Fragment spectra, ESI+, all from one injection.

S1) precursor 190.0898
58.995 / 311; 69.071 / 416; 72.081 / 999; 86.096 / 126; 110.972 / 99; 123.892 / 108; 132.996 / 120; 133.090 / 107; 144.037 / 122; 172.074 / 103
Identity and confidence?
Ion formula probably C8H16NO2S+.
Peak formulas, by exact mass: m/z 86.096 C5H12N+; m/z 72.081 C4H10N+; m/z 69.071 C5H9+; m/z 58.995 C2H3S+
Chance of each structure for C8H15NO2S [M+H]+: Prenisteine, CC(C)=CCSCC(N)C(=O)O 11%; 2-(tert-butyl)-1,3-thiazolane-4-carboxylic acid, CC(C)(C)C1NC(C(=O)O)CS1 3%; something else 86%

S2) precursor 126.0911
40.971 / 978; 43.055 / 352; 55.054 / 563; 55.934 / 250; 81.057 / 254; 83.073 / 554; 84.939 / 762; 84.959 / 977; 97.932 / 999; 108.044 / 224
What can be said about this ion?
Ion formula probably C7H12NO+. The call may need more than this one scan. Much of the strong signal is not assigned to this ion.

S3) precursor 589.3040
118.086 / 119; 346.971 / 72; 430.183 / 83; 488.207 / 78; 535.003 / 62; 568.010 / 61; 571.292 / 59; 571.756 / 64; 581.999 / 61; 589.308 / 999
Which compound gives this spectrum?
Losses from the precursor: H2O to 571.292. By mass alone: 118.086 C5H12NO2+. Formula: undetermined. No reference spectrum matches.

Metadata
Species: Homo sapiens
Mass spectrometer: 6545 Q-TOF LC/MS
Study: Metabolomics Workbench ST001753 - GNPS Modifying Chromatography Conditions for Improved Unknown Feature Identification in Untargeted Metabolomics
